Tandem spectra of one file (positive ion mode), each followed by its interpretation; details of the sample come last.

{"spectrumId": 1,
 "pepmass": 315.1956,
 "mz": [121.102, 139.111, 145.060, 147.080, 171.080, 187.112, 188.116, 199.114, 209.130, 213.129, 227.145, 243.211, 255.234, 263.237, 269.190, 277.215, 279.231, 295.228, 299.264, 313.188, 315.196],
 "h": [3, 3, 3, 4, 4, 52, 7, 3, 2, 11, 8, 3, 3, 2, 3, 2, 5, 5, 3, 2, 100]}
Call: Tentatively CC(C)c1ccc2c(c1)C(=O)CC1C(C)(C(=O)O)CCCC21C or a related isomer (C20H26O3, [M+H]+). A better scan would help confirm this. Retention 5.5 min.
Structure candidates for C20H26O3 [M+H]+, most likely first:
- CC(C)c1ccc2c(c1)C(=O)CC1C(C)(C(=O)O)CCCC21C (0.38)
- CC(C)c1ccc2c(c1)C(=O)CC1C(C)(OC=O)CCCC21C (0.16)
- something else (0.46)
Fragment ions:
- 121.102 C9H13+
- 139.111 C9H15O+
- 147.080 C10H11O+
- 171.080 C12H11O+
- 187.112 C13H15O+
- 243.211 C18H27+ loss of C2O3
- 269.190 C19H25O+ loss of CH2O2
- 315.196 precursor

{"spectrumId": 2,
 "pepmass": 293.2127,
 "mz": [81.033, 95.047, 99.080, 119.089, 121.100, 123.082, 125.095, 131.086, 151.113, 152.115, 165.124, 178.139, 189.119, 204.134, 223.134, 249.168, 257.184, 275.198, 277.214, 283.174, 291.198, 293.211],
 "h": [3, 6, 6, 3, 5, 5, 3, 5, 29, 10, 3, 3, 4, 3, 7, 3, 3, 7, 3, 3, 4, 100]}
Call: Ion formula C18H29O3+; adduct and structure open. A better scan would help confirm this. Retention 5.5 min.

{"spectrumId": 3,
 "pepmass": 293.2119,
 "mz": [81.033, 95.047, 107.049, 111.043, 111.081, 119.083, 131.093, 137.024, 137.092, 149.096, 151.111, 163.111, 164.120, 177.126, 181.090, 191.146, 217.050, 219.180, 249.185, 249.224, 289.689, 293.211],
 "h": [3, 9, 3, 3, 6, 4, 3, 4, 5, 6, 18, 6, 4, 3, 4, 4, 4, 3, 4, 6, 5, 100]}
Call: Ion formula C18H29O3+; adduct and structure open. A better scan would help confirm this. Retention 5.5 min.

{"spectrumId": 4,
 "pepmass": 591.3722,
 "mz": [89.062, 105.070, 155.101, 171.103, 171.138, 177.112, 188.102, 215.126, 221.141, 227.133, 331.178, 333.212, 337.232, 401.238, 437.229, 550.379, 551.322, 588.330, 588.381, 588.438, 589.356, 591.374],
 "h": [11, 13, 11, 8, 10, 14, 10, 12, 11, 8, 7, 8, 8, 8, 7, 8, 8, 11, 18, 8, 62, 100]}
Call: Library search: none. No confident formula. By mass alone: 171.138 C10H19O2+, 105.070 C8H9+. Retention 5.5 min.

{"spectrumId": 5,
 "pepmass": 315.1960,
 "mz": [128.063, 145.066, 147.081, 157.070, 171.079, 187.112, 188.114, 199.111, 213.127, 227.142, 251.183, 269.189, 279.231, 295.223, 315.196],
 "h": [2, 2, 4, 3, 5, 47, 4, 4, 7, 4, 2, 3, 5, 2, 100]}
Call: [M+H]+ of C20H26O3; best candidate, uncertain: CC(C)c1ccc2c(c1)C(=O)CC1C(C)(C(=O)O)CCCC21C. Likely class: Prenol lipids. Retention 5.5 min.
Structure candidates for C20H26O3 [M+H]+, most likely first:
- CC(C)c1ccc2c(c1)C(=O)CC1C(C)(C(=O)O)CCCC21C (0.64)
- CC(C)c1ccc2c(c1)C(=O)CC1C(C)(C)CCCC21C(=O)O (0.06)
- CC(C)c1ccc2c(c1)C(=O)CC1C(C)(OC=O)CCCC21C (0.05)
- CC(C)c1ccc2c(c1)CC(=O)C1C(C)(C(=O)O)CCCC21C (0.04)
- CC(C)c1ccc2c(c1)C(=O)CC1(C)C(C(=O)O)CCCC21C (0.04)
- something else (0.17)
Fragment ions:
- 147.081 C10H11O+
- 187.112 C13H15O+
- 199.111 C14H15O+
- 213.127 C15H17O+
- 227.142 C16H19O+ loss of C4H8O2
- 269.189 C19H25O+ loss of CH2O2
- 315.196 precursor

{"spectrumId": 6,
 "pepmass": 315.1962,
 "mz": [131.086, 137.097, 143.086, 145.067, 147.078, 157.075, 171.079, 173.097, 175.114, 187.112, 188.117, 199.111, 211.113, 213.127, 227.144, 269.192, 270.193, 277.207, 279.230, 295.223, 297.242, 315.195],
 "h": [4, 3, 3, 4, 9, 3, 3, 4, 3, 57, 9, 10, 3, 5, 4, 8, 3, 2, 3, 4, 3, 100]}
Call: Tentatively CC(C)c1ccc2c(c1)C(=O)CC1C(C)(C(=O)O)CCCC21C or a related isomer (C20H26O3, [M+H]+). A better scan would help confirm this. Retention 5.5 min.
Structure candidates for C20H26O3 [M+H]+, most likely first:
- CC(C)c1ccc2c(c1)C(=O)CC1C(C)(C(=O)O)CCCC21C (0.39)
- CC(C)c1ccc2c(c1)C(=O)CC1C(C)(OC=O)CCCC21C (0.05)
- something else (0.56)
Fragment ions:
- 137.097 C9H13O+
- 143.086 C11H11+
- 187.112 C13H15O+
- 199.111 C14H15O+
- 213.127 C15H17O+
- 227.144 C16H19O+ loss of C4H8O2
- 315.195 precursor

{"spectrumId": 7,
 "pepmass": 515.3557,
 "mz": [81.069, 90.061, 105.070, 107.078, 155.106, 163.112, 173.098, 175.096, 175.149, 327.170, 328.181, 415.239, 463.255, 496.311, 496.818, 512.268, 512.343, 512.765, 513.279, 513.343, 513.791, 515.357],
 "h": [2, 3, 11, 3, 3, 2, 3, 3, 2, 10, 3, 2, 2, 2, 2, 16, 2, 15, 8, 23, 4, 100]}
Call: Best ion formula, uncertain: C28H51O8+. A better scan would help confirm this. Retention 5.5 min.

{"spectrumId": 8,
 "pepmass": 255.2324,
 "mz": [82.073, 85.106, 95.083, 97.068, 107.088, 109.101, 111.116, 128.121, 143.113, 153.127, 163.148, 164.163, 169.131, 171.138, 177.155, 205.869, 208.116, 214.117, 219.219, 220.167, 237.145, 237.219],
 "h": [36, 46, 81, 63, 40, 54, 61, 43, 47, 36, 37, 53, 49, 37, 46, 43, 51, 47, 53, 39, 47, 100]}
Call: Best ion formula, uncertain: C16H31O2+. Retention 5.5 min.

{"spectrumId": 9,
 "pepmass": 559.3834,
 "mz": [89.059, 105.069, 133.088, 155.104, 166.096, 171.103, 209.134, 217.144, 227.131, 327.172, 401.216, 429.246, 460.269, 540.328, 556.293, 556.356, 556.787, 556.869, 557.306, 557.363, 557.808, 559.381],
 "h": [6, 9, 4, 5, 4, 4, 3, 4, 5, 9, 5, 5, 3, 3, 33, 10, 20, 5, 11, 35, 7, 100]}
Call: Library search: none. No confident formula. By mass alone: 105.069 C8H9+, 89.059 C4H9O2+. Often a marker: 89.059 (polyethylene glycol unit); isomers are possible. Retention 5.5 min.

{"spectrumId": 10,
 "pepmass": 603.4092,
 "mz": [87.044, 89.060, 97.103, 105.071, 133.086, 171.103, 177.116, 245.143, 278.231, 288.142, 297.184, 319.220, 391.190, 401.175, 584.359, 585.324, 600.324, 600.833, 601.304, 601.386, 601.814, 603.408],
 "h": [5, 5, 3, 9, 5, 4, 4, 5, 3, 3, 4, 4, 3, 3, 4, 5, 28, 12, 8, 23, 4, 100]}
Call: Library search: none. No confident formula. By mass alone: 89.060 C4H9O2+, 87.044 C4H7O2+. Often a marker: 89.060 (polyethylene glycol unit); isomers are possible. Retention 5.5 min.

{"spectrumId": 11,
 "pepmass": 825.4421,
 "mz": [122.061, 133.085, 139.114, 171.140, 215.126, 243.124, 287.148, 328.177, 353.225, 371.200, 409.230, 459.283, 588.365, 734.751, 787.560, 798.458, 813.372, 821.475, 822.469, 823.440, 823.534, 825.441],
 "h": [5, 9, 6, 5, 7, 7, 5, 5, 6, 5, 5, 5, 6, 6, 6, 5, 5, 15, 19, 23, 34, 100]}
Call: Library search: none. No confident formula. Retention 5.5 min.

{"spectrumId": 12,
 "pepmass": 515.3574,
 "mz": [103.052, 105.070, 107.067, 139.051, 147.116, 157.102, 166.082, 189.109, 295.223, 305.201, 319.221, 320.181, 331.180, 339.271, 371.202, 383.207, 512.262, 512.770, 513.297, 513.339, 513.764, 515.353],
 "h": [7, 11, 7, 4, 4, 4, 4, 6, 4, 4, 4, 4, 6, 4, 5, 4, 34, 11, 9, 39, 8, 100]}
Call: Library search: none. No confident formula. By mass alone: 157.102 C12H13+, 147.116 C11H15+, 105.070 C8H9+. Retention 5.5 min.

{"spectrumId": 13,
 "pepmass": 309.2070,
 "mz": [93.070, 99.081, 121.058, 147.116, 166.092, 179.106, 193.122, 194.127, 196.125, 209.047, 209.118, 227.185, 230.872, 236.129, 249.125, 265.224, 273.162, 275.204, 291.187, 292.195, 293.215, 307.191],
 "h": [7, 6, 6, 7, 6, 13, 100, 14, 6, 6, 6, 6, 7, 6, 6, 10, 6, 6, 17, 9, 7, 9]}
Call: A weak lead: FA 18:4;O2, C18H28O4, [M+H]+. Retention 5.6 min.
Fragment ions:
- 93.070 C7H9+
- 147.116 C11H15+
- 179.106 C11H15O2+
- 193.122 C12H17O2+

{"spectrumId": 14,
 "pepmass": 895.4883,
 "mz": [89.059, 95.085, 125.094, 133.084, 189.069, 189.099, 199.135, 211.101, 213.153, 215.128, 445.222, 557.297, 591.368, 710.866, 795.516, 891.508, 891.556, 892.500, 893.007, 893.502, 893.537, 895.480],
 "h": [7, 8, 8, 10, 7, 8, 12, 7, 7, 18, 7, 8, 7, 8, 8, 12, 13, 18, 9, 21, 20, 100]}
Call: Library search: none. No confident formula. By mass alone: 95.085 C7H11+, 89.059 C4H9O2+. Often a marker: 89.059 (polyethylene glycol unit); isomers are possible. Retention 5.6 min.

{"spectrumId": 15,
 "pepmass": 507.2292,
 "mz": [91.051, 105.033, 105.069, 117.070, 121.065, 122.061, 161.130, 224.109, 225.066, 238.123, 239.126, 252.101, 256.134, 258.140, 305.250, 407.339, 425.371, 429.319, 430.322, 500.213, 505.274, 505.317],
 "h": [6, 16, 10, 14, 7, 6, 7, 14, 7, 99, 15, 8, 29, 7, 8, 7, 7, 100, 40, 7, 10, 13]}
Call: Likely Asperphenamate, O=C(NC(COC(=O)C(Cc1ccccc1)NC(=O)c1ccccc1)Cc1ccccc1)c1ccccc1 (C32H30N2O4, [M+H]+). Retention 5.6 min.

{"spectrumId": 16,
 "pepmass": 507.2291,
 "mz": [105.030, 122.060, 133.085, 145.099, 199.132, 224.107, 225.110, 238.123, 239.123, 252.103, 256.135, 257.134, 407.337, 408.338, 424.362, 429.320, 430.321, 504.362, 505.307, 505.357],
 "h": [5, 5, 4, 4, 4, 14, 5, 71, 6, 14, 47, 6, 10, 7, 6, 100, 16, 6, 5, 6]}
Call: Ion formula C32H31N2O4+; adduct and structure open. A better scan would help confirm this. Retention 5.6 min.

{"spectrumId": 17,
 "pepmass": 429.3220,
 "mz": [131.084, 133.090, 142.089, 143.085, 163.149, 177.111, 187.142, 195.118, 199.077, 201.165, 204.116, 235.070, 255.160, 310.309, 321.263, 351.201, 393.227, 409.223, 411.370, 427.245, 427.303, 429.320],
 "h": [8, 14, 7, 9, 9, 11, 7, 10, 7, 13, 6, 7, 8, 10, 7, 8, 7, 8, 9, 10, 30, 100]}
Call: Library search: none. No confident formula. By mass alone: 143.085 C11H11+. Retention 5.6 min.

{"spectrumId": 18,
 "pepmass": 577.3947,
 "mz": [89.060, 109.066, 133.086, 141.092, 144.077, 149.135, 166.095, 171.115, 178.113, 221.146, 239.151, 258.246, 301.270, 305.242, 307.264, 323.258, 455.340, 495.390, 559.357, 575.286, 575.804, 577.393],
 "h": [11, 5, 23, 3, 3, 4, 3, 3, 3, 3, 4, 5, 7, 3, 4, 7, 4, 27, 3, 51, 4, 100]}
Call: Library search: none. No confident formula. By mass alone: 89.060 C4H9O2+. Often a marker: 89.060 (polyethylene glycol unit); isomers are possible. Retention 5.6 min.

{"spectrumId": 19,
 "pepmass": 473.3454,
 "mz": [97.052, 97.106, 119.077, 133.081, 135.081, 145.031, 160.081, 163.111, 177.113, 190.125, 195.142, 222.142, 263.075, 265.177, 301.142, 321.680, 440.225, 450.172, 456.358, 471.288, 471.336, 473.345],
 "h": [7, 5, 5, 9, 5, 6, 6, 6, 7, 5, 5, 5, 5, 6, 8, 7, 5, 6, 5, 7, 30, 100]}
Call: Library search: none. No confident formula. By mass alone: 135.081 C9H11O+. Retention 5.7 min.

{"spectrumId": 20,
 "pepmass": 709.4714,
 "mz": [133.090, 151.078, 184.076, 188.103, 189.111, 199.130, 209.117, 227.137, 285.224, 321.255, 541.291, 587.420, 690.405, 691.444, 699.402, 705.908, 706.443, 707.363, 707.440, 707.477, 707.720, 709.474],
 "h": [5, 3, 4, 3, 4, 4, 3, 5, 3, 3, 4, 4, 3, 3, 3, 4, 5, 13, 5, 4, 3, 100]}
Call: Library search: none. No confident formula. Retention 5.7 min.

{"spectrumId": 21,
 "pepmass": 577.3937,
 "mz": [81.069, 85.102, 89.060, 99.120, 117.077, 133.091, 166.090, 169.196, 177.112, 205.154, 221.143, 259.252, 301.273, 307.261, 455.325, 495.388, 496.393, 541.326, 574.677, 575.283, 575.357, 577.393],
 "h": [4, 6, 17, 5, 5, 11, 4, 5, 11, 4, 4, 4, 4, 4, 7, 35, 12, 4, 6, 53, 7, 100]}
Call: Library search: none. No confident formula. By mass alone: 85.102 C6H13+, 81.069 C6H9+. Retention 5.7 min.

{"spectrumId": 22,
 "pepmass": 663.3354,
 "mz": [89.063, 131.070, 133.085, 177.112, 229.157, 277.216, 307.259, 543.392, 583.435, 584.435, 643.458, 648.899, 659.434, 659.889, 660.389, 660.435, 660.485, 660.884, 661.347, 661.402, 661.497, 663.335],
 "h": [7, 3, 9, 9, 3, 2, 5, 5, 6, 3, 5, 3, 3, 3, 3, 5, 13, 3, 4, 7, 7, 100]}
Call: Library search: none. No confident formula. By mass alone: 131.070 C6H11O3+. Retention 5.7 min.
